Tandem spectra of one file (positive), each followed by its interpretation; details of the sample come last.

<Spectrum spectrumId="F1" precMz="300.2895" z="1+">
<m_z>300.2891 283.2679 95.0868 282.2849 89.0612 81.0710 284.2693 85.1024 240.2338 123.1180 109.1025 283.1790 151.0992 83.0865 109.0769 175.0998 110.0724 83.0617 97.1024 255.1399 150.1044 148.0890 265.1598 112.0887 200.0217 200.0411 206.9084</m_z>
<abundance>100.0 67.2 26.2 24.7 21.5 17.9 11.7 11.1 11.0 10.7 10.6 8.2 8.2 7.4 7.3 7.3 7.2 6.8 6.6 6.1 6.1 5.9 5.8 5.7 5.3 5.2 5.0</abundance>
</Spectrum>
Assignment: Tentative composition C18H38NO2+. May be an in-source fragment. Eluted at 6.3 min.

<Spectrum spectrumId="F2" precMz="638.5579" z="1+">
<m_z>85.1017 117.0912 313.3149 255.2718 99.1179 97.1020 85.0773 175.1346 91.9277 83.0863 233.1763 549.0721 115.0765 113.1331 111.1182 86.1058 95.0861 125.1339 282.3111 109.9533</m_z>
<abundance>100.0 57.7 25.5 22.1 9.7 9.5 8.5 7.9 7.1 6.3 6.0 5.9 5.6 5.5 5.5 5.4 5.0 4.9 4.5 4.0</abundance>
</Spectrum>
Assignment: By mass alone: 117.0912 C6H13O2+, 113.1331 C8H17+, 85.1017 C6H13+. Eluted at 6.8 min.

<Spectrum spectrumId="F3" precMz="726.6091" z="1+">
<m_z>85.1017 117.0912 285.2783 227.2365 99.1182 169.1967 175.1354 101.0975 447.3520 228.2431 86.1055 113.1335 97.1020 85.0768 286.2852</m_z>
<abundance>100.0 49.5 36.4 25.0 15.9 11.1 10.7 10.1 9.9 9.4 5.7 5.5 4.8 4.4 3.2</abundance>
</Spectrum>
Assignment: By mass alone: 117.0912 C6H13O2+, 85.1017 C6H13+. Eluted at 6.7 min.

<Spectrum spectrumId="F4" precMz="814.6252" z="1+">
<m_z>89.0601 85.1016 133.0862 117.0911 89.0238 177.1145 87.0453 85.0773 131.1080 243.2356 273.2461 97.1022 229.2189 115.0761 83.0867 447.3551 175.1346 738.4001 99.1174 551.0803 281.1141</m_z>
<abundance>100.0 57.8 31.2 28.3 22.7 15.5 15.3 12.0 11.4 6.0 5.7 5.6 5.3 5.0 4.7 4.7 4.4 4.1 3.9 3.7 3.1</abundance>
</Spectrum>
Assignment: By mass alone: 133.0862 C6H13O3+, 117.0911 C6H13O2+, 115.0761 C6H11O2+, 89.0601 C4H9O2+, 89.0238 C3H5O3+, 85.1016 C6H13+. Eluted at 6.5 min.

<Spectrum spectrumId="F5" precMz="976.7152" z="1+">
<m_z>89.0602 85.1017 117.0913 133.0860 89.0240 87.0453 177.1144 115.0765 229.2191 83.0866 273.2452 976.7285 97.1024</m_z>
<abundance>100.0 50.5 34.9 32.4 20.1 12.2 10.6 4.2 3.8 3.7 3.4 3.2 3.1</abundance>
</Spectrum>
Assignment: By mass alone: 133.0860 C6H13O3+, 117.0913 C6H13O2+, 89.0602 C4H9O2+, 89.0240 C3H5O3+, 85.1017 C6H13+. Eluted at 6.2 min.

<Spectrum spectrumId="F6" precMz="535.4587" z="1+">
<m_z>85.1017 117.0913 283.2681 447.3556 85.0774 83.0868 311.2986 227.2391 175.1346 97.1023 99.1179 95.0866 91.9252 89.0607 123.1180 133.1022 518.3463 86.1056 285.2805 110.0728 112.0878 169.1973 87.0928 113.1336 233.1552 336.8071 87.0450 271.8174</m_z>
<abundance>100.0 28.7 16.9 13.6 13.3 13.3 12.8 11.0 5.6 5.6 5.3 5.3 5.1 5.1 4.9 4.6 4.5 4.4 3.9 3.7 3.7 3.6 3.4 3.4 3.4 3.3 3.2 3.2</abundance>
<ion>"C6H13+" "C6H13O2+" "" "" "" "" "" "" "" "" "" "" "" "" "" "C10H13+" "" "" "" "" "" "" "" "" "" "" "" ""</ion>
</Spectrum>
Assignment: Tentative composition C30H63O7+. This ion alone may not settle the call. Confidence 0.59. Eluted at 6.3 min.

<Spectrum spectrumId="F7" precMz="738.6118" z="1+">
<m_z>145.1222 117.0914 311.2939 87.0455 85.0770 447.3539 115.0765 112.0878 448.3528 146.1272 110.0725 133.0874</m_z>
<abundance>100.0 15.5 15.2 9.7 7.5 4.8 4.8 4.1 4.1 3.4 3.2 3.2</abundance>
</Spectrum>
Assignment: By mass alone: 145.1222 C8H17O2+, 117.0914 C6H13O2+. Eluted at 6.4 min.

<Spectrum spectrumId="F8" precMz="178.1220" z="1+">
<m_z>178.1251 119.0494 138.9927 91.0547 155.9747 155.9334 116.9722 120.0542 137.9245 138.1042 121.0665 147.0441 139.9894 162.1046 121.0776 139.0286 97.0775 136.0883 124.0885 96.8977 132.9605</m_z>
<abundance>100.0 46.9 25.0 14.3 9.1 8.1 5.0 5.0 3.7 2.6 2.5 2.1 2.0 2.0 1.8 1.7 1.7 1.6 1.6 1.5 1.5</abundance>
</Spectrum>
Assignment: Precursor loses C3H9N to 119.0494. By mass alone: 91.0547 C7H7+. Eluted at 7.8 min.

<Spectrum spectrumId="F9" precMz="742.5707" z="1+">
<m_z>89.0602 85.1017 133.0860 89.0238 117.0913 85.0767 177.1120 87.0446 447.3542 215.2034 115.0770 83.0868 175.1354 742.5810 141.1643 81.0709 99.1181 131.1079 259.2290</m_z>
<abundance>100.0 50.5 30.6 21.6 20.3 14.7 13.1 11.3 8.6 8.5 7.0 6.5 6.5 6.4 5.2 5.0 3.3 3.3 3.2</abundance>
<ion>"C4H9O2+" "C6H13+" "C6H13O3+" "C3H5O3+" "C6H13O2+" "" "C8H17O4+" "C4H7O2+" "" "" "" "" "" "" "C10H21+" "C6H9+" "" "" ""</ion>
</Spectrum>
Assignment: Tentative composition C38H80NO12+. Confidence 0.59. Eluted at 6.2 min.

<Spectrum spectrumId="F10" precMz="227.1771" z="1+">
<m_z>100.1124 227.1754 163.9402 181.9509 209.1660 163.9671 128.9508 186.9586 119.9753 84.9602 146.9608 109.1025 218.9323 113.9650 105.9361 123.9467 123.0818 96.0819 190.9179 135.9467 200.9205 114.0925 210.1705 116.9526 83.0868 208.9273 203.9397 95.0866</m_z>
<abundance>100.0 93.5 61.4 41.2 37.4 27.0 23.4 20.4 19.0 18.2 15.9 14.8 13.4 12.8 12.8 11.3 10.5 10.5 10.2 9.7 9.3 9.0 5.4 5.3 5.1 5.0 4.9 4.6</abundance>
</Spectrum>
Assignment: Tentative composition C12H23N2O2+. Some main peaks are unassigned, so the spectrum may be mixed. Eluted at 8.0 min.

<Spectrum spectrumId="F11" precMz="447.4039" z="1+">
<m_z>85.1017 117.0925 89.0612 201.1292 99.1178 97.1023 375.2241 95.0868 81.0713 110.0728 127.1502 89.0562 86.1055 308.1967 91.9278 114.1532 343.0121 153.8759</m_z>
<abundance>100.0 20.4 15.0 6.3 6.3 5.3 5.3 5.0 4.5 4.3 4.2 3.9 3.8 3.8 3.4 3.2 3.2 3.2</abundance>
<ion>"C6H13+" "" "" "" "C7H15+" "" "" "" "" "" "" "" "" "" "" "" "" ""</ion>
</Spectrum>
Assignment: C26H55O5+; most likely C26H54O5 as [M+H]+. No structure assigned. Likely class: Organooxygen compounds. A better scan would help confirm this. Confidence 0.89. Eluted at 6.3 min.
Structure candidates for C26H54O5 [M+H]+, most likely first: 2-[2-[2-(2-octadecoxyethoxy)ethoxy]ethoxy]ethanol, CCCCCCCCCCCCCCCCCCOCCOCCOCCOCCO (47%) | not listed (53%)

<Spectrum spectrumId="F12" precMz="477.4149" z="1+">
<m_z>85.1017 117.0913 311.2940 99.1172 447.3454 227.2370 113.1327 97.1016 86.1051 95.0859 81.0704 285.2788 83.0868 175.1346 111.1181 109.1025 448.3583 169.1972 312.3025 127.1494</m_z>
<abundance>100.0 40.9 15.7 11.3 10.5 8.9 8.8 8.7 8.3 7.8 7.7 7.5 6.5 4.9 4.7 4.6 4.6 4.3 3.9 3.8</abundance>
<ion>"C6H13+" "C6H13O2+" "" "C7H15+" "" "C15H31O+" "C8H17+" "C7H13+" "" "C7H11+" "C6H9+" "C18H37O2+ (loss of C9H20O4)" "" "" "" "" "" "" "" ""</ion>
</Spectrum>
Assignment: Tentative composition C27H57O6+. Confidence 0.57. Eluted at 6.1 min.
Structure candidates for C27H56O6 [M+H]+, most likely first: CCCCCCCCCCCCOC(C)COC(C)COC(C)COC(C)COC(C)CO (15%) | CCCCCCCCCCCCCCOCC(C)OCC(C)OCC(C)OCCOCCO (3%) | not listed (82%)

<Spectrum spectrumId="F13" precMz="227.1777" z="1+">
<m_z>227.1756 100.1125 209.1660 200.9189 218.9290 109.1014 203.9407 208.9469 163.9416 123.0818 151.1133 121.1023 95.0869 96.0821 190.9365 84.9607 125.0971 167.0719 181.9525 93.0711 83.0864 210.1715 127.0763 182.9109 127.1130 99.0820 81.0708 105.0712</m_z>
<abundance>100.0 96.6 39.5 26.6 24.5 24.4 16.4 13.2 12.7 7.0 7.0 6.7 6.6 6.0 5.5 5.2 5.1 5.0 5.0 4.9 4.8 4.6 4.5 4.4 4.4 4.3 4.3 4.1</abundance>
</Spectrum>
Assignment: Tentative composition C12H23N2O2+. Eluted at 9.0 min.

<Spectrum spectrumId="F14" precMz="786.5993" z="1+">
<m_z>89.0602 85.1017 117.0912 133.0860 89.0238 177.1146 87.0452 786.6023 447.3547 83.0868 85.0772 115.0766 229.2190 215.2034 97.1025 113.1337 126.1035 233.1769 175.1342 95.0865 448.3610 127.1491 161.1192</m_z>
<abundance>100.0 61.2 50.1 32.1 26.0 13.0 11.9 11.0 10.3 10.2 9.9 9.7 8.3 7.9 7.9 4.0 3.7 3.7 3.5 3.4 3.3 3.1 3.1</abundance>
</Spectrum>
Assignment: By mass alone: 133.0860 C6H13O3+, 117.0912 C6H13O2+, 89.0602 C4H9O2+, 89.0238 C3H5O3+, 85.1017 C6H13+. Eluted at 6.2 min.

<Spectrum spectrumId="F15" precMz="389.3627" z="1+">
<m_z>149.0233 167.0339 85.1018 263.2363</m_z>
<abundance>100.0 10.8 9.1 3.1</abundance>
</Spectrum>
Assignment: C23H49O4+; most likely C23H48O4 as [M+H]+. No structure assigned. Eluted at 6.2 min.

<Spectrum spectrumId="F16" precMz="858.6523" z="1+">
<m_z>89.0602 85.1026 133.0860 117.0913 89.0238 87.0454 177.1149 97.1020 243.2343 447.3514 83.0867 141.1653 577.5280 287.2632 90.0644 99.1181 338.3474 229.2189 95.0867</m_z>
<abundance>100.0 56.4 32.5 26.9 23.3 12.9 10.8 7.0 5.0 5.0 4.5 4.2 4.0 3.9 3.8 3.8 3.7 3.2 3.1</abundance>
<ion>"C4H9O2+" "" "C6H13O3+" "C6H13O2+" "C3H5O3+" "" "C11H15NO+•" "C7H13+" "" "" "" "" "" "" "" "" "" "" ""</ion>
</Spectrum>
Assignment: C44H92NO14+; most likely C44H88O14 as [M+NH4]+. No structure assigned. Confidence 0.82. Eluted at 6.4 min.
Structure candidates for C44H88O14 [M+NH4]+, most likely first: CCCCCCCCC=CCCCCCCCCOCCOCCOCCOCCOCCOCCOCCOCCOCCOCCOCCOCCOCCO (in silico) (14%) | not listed (86%)

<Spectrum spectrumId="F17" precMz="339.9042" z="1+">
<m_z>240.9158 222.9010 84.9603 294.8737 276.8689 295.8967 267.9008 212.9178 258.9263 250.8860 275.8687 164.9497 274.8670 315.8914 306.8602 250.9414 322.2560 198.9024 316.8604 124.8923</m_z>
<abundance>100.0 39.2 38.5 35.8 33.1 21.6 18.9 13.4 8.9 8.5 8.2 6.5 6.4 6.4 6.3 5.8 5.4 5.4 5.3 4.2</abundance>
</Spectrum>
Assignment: Reads as inorganic or metal-containing ion. Confidence 0.80. Eluted at 7.9 min.

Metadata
Organism listed for the study: Bike
MS platform: Q Exactive
Study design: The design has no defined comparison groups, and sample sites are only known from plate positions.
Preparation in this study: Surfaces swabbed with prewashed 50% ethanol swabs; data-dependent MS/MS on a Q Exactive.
Extract: 50% ethanol swab
Setting: bike and helmet surfaces
Material: swab of bike, helmet or lock surface
Dataset: Wide MS Course Human Habitat Group 1
